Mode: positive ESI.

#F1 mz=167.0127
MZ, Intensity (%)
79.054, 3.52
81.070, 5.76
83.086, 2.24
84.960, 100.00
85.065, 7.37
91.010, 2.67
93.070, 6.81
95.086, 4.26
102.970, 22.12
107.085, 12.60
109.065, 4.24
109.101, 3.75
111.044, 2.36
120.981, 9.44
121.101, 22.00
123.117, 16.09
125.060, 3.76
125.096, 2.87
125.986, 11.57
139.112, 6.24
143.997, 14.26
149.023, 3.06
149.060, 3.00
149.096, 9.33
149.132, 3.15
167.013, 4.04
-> Probably not a sample metabolite as such: calcium adduct ion, CaC5H7N2O2+. Elutes at 480 s.

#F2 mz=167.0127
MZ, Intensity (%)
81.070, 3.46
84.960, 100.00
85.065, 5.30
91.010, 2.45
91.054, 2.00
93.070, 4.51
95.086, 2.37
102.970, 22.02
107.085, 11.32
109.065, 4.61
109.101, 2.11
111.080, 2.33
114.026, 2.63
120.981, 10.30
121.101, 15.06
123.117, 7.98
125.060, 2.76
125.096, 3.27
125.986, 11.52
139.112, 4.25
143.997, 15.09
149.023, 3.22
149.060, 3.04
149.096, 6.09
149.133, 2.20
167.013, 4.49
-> Likely inorganic or metal-containing ion. This scan alone may not settle the call. Elutes at 492 s.

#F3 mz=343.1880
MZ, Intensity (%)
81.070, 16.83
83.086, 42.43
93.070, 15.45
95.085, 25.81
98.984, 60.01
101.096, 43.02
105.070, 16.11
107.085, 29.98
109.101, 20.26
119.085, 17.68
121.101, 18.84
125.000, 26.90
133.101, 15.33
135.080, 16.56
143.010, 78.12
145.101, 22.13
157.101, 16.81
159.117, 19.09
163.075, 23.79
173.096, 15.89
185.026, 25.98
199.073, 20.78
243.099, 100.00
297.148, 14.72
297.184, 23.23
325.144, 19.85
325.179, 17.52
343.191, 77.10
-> Ranked ion formulas (unconfirmed): C14H32O7P+, score 0.72; C19H28NaO4+, score 0.15. Top candidate: [M+H]+ of C14H31O7P. Assuming C14H32O7P+: assigned ions: 243.099 C8H20O6P+, 199.073 C6H16O5P+, 173.096 C12H13O+, 163.075 C10H11O2+, 159.117 C12H15+, 157.101 C12H13+, 145.101 C11H13+, 143.010 C2H8O5P+, 135.080 C9H11O+, 133.101 C10H13+, 125.000 C2H6O4P+, 121.101 C9H13+, 119.085 C9H11+, 109.101 C8H13+, 107.085 C8H11+, 105.070 C8H9+, 101.096 C6H13O+, 98.984 H4O4P+, 95.085 C7H11+, 93.070 C7H9+, 83.086 C6H11+, 81.070 C6H9+. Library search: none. Elutes at 494 s.

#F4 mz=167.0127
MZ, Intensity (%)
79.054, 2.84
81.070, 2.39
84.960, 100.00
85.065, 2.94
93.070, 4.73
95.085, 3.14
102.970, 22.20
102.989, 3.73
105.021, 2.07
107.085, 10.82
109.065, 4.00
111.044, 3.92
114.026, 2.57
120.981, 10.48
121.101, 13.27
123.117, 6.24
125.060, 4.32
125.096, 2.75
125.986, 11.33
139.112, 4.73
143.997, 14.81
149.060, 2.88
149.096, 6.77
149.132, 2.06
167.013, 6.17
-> Likely inorganic or metal-containing ion. Elutes at 498 s.

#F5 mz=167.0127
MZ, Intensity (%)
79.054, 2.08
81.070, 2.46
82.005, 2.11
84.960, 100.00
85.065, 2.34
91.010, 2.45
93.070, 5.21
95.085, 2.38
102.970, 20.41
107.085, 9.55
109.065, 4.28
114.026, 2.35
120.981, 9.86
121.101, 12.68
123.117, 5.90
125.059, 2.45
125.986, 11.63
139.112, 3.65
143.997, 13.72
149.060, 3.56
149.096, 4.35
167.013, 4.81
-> Likely inorganic or metal-containing ion. Elutes at 505 s.

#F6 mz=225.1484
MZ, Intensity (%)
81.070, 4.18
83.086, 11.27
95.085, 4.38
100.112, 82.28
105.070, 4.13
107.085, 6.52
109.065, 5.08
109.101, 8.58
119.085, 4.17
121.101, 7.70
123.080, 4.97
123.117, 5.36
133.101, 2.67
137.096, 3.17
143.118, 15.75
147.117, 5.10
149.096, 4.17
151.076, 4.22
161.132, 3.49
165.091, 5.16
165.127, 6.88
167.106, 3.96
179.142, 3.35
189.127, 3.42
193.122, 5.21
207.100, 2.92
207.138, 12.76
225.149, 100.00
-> Ion C13H21O3+, likely [M+H]+ of C13H20O3; structure open. Elutes at 508 s.

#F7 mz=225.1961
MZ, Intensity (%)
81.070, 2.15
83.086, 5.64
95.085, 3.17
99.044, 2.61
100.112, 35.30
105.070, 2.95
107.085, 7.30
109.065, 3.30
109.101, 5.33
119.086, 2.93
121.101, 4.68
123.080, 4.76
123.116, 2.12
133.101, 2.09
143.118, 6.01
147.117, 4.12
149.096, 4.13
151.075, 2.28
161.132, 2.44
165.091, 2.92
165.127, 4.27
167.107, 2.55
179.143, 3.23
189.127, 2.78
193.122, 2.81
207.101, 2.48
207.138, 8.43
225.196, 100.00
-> [M+H]+ of C13H24N2O; best candidate, uncertain: Dicyclohexylurea, O=C(NC1CCCCC1)NC1CCCCC1. Elutes at 509 s.
Possible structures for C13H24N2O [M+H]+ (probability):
  Dicyclohexylurea, O=C(NC1CCCCC1)NC1CCCCC1, p=0.70
  other, p=0.30
Peaks:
  m/z 81.070 C6H9+ loss of C7H16N2O
  m/z 83.086 C6H11+ loss of C7H14N2O
  m/z 95.085 C7H11+ loss of C6H14N2O
  m/z 100.112 C6H14N+ loss of C7H11NO
  m/z 105.070 C8H9+ loss of C5H16N2O
  m/z 107.085 C8H11+ loss of C5H14N2O
  m/z 109.065 C7H9O+ loss of C6H16N2
  m/z 109.101 C8H13+ loss of C5H12N2O
  m/z 119.086 C9H11+ loss of C4H14N2O
  m/z 121.101 C9H13+ loss of C4H12N2O
  m/z 123.080 C8H11O+ loss of C5H14N2
  m/z 123.116 C9H15+ loss of C4H10N2O
  m/z 133.101 C10H13+ loss of C3H12N2O
  m/z 143.118 C7H15N2O+ loss of C6H10
  m/z 147.117 C11H15+ loss of C2H10N2O
  m/z 161.132 C12H17+ loss of CH8N2O
  m/z 165.127 C11H17O+ loss of C2H8N2
  m/z 179.143 C12H19O+ loss of CH6N2
  m/z 225.196 C13H25N2O+ precursor

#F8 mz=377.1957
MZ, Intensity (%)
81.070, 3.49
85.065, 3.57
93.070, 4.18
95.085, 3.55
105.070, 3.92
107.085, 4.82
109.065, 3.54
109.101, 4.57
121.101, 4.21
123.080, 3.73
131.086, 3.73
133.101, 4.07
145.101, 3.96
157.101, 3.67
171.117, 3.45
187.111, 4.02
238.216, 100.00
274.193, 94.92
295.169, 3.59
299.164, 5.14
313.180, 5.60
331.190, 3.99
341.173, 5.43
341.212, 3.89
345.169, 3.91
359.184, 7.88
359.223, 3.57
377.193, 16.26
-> Ion formula probably C21H29O6+. Elutes at 510 s.

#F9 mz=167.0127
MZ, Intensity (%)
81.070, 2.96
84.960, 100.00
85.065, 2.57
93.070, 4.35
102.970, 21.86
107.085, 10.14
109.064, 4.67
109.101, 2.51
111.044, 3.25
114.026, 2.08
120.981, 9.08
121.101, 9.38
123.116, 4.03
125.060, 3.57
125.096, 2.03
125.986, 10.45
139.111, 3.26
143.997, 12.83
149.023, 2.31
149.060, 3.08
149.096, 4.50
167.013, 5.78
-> Likely inorganic or metal-containing ion. Elutes at 511 s.

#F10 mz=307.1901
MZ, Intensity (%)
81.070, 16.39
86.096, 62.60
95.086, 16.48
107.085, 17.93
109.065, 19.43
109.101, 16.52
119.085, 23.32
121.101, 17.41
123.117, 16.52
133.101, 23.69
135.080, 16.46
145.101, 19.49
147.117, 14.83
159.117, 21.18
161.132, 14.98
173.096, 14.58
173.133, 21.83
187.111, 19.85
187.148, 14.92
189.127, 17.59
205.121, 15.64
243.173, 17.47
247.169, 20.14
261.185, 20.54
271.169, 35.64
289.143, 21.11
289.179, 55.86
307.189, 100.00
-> Mass differences fit H2O to 289.179, 2 H2O to 271.169, CH2O2 to 261.185, C2H4O2 to 247.169. Fragments with one fitting formula: 173.133 C13H17+, 173.096 C12H13O+, 161.132 C12H17+, 147.117 C11H15+, 145.101 C11H13+, 135.080 C9H11O+, 133.101 C10H13+, 123.117 C9H15+, 121.101 C9H13+, 119.085 C9H11+, 109.101 C8H13+, 109.065 C7H9O+, 107.085 C8H11+, 95.086 C7H11+, 86.096 C5H12N+, 81.070 C6H9+. Formula: undetermined. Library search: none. Elutes at 511 s.

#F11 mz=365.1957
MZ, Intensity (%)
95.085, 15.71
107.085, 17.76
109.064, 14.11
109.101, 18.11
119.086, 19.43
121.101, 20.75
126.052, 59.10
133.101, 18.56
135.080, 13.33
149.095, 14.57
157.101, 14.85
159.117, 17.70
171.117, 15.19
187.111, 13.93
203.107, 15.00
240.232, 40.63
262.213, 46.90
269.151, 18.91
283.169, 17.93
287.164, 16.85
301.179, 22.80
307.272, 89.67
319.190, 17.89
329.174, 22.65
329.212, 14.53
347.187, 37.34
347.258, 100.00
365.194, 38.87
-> Ion C20H29O6+, likely [M+H]+ of C20H28O6; structure open. This scan alone may not settle the call. Elutes at 512 s.
Possible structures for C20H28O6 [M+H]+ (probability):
  CC12CCCC3(C)C1C(CC1(CO1)C31CCC3(COC(O)C3)O1)OC2=O, p=0.04
  CC12CCCC34COC(C)(CC(OC1=O)C23)C41CCC2(COC(O)C2)O1, p=0.04
  CC1CC2OC(=O)C3(C)C(=O)CCC(C)(C23)C12CCC1(COC(O)C1)O2, p=0.03
  other, p=0.89
Peaks:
  m/z 95.085 C7H11+
  m/z 107.085 C8H11+
  m/z 109.064 C7H9O+
  m/z 109.101 C8H13+
  m/z 119.086 C9H11+
  m/z 121.101 C9H13+
  m/z 133.101 C10H13+
  m/z 135.080 C9H11O+
  m/z 149.095 C10H13O+
  m/z 157.101 C12H13+
  m/z 159.117 C12H15+
  m/z 171.117 C13H15+ loss of C7H14O6
  m/z 187.111 C13H15O+ loss of C7H14O5
  m/z 203.107 C13H15O2+ loss of C7H14O4
  m/z 283.169 C19H23O2+ loss of CH6O4
  m/z 287.164 C18H23O3+ loss of C2H6O3
  m/z 301.179 C19H25O3+ loss of CH2O2 + H2O
  m/z 319.190 C19H27O4+ loss of CH2O2
  m/z 329.174 C20H25O4+ loss of 2 H2O
  m/z 365.194 C20H29O6+ precursor

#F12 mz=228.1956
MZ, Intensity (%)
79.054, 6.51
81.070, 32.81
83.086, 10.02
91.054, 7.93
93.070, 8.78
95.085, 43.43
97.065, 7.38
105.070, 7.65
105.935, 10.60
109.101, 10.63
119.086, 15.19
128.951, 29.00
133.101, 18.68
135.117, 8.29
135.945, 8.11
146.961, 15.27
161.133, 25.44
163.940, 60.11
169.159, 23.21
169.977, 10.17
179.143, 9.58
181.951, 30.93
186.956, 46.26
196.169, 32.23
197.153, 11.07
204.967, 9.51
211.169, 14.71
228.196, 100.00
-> Ion C13H26NO2+, likely [M+H]+ of C13H25NO2; structure open. Elutes at 513 s.
Peaks:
  m/z 79.054 C6H7+ loss of C7H19NO2
  m/z 81.070 C6H9+ loss of C7H17NO2
  m/z 83.086 C6H11+ loss of C7H15NO2
  m/z 91.054 C7H7+ loss of C6H19NO2
  m/z 93.070 C7H9+ loss of C6H17NO2
  m/z 95.085 C7H11+ loss of C6H15NO2
  m/z 97.065 C6H9O+ loss of C7H17NO
  m/z 105.070 C8H9+ loss of C5H17NO2
  m/z 109.101 C8H13+ loss of C5H13NO2
  m/z 119.086 C9H11+ loss of C4H15NO2
  m/z 133.101 C10H13+ loss of C3H13NO2
  m/z 135.117 C10H15+ loss of C3H11NO2
  m/z 161.133 C12H17+ loss of CH9NO2
  m/z 169.159 C11H21O+ loss of C2H5NO
  m/z 179.143 C12H19O+ loss of CH7NO
  m/z 196.169 C12H22NO+ loss of CH4O
  m/z 197.153 C12H21O2+ loss of CH5N
  m/z 211.169 C13H23O2+ loss of NH3
  m/z 228.196 C13H26NO2+ precursor

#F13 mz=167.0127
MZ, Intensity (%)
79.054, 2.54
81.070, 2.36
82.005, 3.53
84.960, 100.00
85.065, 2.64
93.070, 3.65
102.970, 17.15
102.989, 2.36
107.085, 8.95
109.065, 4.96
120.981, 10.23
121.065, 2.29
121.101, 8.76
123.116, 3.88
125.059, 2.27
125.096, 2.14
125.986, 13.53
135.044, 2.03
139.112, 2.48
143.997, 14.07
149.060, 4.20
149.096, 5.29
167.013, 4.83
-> Likely inorganic or metal-containing ion. Elutes at 517 s.

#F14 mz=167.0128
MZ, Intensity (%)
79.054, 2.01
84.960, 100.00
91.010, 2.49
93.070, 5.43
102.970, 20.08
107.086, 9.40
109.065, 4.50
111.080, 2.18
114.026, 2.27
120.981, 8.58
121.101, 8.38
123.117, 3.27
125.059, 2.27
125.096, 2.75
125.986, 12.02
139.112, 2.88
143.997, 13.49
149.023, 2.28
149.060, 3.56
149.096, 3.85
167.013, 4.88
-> Likely inorganic or metal-containing ion. Elutes at 523 s.

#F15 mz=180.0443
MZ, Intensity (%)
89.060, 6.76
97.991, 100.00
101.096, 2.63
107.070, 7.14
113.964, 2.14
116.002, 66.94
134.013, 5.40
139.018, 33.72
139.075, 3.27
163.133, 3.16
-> Probably not a sample metabolite as such: calcium adduct ion, CaC6H10N3O+. Elutes at 524 s.

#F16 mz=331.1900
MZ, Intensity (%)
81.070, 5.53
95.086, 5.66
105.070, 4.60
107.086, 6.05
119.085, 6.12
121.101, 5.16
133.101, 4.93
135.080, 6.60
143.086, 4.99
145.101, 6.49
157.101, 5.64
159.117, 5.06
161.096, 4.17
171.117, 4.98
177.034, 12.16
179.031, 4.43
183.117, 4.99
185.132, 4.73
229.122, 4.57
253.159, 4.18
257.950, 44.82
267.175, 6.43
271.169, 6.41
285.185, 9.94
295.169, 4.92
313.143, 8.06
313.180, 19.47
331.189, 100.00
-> Composition C20H27O4+; not identified further. Elutes at 525 s.
Peaks:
  m/z 81.070 C6H9+
  m/z 95.086 C7H11+
  m/z 105.070 C8H9+
  m/z 107.086 C8H11+
  m/z 119.085 C9H11+
  m/z 121.101 C9H13+
  m/z 133.101 C10H13+ loss of C10H14O4
  m/z 135.080 C9H11O+ loss of C11H16O3
  m/z 143.086 C11H11+ loss of C9H16O4
  m/z 145.101 C11H13+ loss of C9H14O4
  m/z 157.101 C12H13+ loss of C8H14O4
  m/z 159.117 C12H15+ loss of C8H12O4
  m/z 161.096 C11H13O+ loss of C9H14O3
  m/z 171.117 C13H15+ loss of C7H12O4
  m/z 183.117 C14H15+ loss of C6H12O4
  m/z 185.132 C14H17+ loss of C6H10O4
  m/z 229.122 C15H17O2+ loss of C5H10O2
  m/z 253.159 C18H21O+ loss of C2H6O3
  m/z 267.175 C19H23O+ loss of CH2O2 + H2O
  m/z 271.169 C18H23O2+ loss of C2H4O2
  m/z 285.185 C19H25O2+ loss of CH2O2
  m/z 295.169 C20H23O2+ loss of 2 H2O
  m/z 313.180 C20H25O3+ loss of H2O
  m/z 331.189 C20H27O4+ precursor

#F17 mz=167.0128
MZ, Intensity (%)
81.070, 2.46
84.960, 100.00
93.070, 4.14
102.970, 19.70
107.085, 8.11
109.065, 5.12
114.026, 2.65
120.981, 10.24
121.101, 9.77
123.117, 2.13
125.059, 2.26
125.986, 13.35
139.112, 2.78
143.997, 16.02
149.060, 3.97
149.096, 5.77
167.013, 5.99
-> Likely inorganic or metal-containing ion. Elutes at 529 s.

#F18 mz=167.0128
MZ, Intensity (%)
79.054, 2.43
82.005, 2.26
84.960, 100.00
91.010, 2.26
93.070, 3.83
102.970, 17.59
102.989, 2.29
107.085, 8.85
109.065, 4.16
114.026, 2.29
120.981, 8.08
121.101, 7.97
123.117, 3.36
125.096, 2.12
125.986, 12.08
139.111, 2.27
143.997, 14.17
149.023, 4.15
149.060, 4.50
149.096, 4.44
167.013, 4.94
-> Likely inorganic or metal-containing ion. Elutes at 535 s.

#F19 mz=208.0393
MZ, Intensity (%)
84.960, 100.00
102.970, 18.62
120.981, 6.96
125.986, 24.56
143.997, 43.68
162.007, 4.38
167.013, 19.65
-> Probably not a sample metabolite as such: calcium adduct ion, CaC7H10N3O2+. Elutes at 540 s.

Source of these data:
Source given for the study: environmental samples
Acquired on: Q Exactive
Preparation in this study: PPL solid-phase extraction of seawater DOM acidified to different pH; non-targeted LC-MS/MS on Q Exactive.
Setting: coastal pier, seawater
Extract: PPL solid-phase extraction at pH 3
Treatment: sample pH 3 before extraction
Material: seawater dissolved organic matter
Title: Non-targted LC-MS/MS of SIO Pier DOM samples pH-opti
Keywords: DOM, non-targted metabolomics, San Diego, Ocean
